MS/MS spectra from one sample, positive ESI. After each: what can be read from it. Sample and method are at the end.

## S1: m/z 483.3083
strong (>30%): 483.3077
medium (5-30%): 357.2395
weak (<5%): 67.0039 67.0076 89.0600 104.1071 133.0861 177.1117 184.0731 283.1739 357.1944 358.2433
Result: C28H44NaO5+; most likely C28H44O5 as [M+Na]+. No structure assigned. Another ion of the same compound would help confirm this. Eluted at 22.9 min.
Peak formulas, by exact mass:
m/z 483.3077 precursor
m/z 357.2395 C21H34NaO3+

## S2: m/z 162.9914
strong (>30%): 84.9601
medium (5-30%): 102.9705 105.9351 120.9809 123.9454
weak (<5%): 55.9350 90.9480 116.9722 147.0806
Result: Reads as inorganic or metal-containing ion. Eluted at 22.9 min.

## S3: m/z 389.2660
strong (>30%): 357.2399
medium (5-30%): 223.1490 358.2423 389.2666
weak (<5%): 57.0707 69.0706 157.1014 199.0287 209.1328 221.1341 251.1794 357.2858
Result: C22H38NaO4+; most likely C22H38O4 as [M+Na]+. No structure assigned. This scan alone may not settle the call. Eluted at 22.9 min.
Peak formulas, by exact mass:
m/z 389.2666 precursor
m/z 357.2399 C21H34NaO3+ loss of CH4O
m/z 157.1014 C12H13+

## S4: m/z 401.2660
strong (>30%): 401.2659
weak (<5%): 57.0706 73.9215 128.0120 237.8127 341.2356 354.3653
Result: Composition C23H38NaO4+; not identified further. Another ion of the same compound would help confirm this. Eluted at 22.9 min.

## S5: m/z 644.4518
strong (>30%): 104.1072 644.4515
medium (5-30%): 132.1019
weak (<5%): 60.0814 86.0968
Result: Candidate ion formulas, none certain: C38H62NO7+ 0.80. Top candidate: [M+H]+ of C38H61NO7. If C38H62NO7+: assigned ions: 132.1019 C6H14NO2+, 104.1072 C5H14NO+. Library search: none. Eluted at 22.9 min.

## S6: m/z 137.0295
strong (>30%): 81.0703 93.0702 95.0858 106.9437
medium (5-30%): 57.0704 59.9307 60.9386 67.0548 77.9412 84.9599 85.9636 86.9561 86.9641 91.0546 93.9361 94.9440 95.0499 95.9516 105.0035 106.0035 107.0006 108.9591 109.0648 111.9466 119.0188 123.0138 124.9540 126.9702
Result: Neutral losses: H2O to 119.0188, CH4O to 105.0035. Low-mass fragments fit 91.0546 C7H7+. No confident formula. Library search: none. Eluted at 22.9 min.

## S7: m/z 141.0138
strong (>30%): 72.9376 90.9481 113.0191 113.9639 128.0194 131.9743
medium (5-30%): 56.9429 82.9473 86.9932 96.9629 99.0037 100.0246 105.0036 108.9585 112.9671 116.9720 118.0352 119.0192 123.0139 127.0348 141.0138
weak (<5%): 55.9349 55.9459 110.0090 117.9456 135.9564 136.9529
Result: Reads as inorganic or metal-containing ion. Eluted at 22.9 min.

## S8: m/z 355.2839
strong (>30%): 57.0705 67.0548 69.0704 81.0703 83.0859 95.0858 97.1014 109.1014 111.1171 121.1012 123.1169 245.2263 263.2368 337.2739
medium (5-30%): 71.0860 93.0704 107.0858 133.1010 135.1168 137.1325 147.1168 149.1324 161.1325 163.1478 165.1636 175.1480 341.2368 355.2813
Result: C21H39O4+; most likely C21H38O4 as [M+H]+. No structure assigned. Eluted at 23.0 min.
Peak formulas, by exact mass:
m/z 355.2813 precursor
m/z 337.2739 C21H37O3+ loss of H2O
m/z 263.2368 C18H31O+ loss of C3H8O3
m/z 245.2263 C18H29+
m/z 175.1480 C13H19+
m/z 165.1636 C12H21+
m/z 163.1478 C12H19+
m/z 161.1325 C12H17+
m/z 149.1324 C11H17+
m/z 147.1168 C11H15+
m/z 137.1325 C10H17+
m/z 135.1168 C10H15+
m/z 133.1010 C10H13+
m/z 123.1169 C9H15+
m/z 121.1012 C9H13+
m/z 111.1171 C8H15+
m/z 109.1014 C8H13+
m/z 107.0858 C8H11+
m/z 97.1014 C7H13+
m/z 95.0858 C7H11+
m/z 93.0704 C7H9+
m/z 83.0859 C6H11+
m/z 81.0703 C6H9+
m/z 71.0860 C5H11+
m/z 69.0704 C5H9+
m/z 67.0548 C5H7+
m/z 57.0705 C4H9+

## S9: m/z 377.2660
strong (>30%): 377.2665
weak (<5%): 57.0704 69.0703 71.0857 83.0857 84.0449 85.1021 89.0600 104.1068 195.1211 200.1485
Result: Likely the lipid MG 18:2 (C21H38O4, [M+Na]+). Another ion of the same compound would help confirm this. Eluted at 23.0 min.
Peak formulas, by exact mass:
m/z 377.2665 precursor
m/z 85.1021 C6H13+
m/z 83.0857 C6H11+
m/z 71.0857 C5H11+
m/z 69.0703 C5H9+
m/z 57.0704 C4H9+

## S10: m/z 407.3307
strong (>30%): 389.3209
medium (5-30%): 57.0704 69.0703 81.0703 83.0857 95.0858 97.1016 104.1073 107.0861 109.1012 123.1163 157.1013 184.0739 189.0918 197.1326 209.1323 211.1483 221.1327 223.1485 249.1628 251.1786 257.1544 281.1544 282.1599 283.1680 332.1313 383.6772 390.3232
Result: Ion formula probably C29H43O+. Class: Steroids and steroid derivatives. Eluted at 23.0 min.
Peak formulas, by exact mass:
m/z 389.3209 C29H41+ loss of H2O
m/z 223.1485 C17H19+
m/z 221.1327 C17H17+
m/z 211.1483 C16H19+
m/z 209.1323 C16H17+
m/z 197.1326 C15H17+
m/z 157.1013 C12H13+
m/z 123.1163 C9H15+
m/z 109.1012 C8H13+
m/z 107.0861 C8H11+
m/z 97.1016 C7H13+
m/z 95.0858 C7H11+
m/z 83.0857 C6H11+
m/z 81.0703 C6H9+
m/z 69.0703 C5H9+
m/z 57.0704 C4H9+

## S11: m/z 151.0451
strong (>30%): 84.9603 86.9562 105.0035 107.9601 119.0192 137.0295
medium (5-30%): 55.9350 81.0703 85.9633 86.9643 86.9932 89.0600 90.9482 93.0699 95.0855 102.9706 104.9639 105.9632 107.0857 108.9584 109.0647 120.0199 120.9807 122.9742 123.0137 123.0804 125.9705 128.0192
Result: Neutral losses: C2H4 to 123.0137, CH4O to 119.0192, C2H6O to 105.0035. No confident formula. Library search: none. Eluted at 23.0 min.

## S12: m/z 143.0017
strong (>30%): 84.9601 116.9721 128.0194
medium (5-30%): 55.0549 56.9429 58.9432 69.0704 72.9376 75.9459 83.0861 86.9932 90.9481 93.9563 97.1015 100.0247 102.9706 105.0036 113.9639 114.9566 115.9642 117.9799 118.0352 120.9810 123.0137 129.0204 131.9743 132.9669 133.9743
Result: Reads as inorganic or metal-containing ion. Eluted at 23.0 min.

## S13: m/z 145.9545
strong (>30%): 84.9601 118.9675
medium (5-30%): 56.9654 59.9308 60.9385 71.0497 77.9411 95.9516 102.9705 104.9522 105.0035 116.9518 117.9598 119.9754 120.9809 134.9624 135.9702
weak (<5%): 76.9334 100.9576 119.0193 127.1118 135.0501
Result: Reads as inorganic or metal-containing ion. Eluted at 23.0 min.

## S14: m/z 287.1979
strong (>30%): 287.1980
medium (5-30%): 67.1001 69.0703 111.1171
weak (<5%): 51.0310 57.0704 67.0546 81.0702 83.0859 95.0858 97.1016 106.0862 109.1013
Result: Tentatively the lipid FA 16:3 methyl ester (C17H28O2, [M+Na]+). Another ion of the same compound would help confirm this. Eluted at 23.0 min.
Peak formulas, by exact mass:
m/z 287.1980 precursor
m/z 111.1171 C8H15+
m/z 109.1013 C8H13+
m/z 97.1016 C7H13+
m/z 95.0858 C7H11+
m/z 83.0859 C6H11+
m/z 81.0702 C6H9+
m/z 69.0703 C5H9+
m/z 67.0546 C5H7+
m/z 57.0704 C4H9+

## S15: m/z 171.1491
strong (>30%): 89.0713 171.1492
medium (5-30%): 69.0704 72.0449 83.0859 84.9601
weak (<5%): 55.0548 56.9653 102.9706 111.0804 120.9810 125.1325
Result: Tentatively 3-Cyclohexyl-1,1-dimethylurea, CN(C)C(=O)NC1CCCCC1 (C9H18N2O, [M+H]+). Eluted at 23.0 min.
Peak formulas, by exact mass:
m/z 171.1492 precursor
m/z 89.0713 C3H9N2O+ loss of C6H10
m/z 83.0859 C6H11+ loss of C3H8N2O
m/z 72.0449 C3H6NO+ loss of C6H13N
m/z 69.0704 C5H9+
m/z 55.0548 C4H7+
Possible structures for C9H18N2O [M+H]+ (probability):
3-Cyclohexyl-1,1-dimethylurea, CN(C)C(=O)NC1CCCCC1: 0.62
not listed: 0.38

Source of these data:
Source: Pavona decussata
MS platform: ThermoTM Q-ExactiveTM mass spectrometer
Preparation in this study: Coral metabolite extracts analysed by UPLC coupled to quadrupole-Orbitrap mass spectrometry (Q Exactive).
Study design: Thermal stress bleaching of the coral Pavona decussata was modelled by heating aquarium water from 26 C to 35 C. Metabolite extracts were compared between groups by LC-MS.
Sample: material: coral
Title: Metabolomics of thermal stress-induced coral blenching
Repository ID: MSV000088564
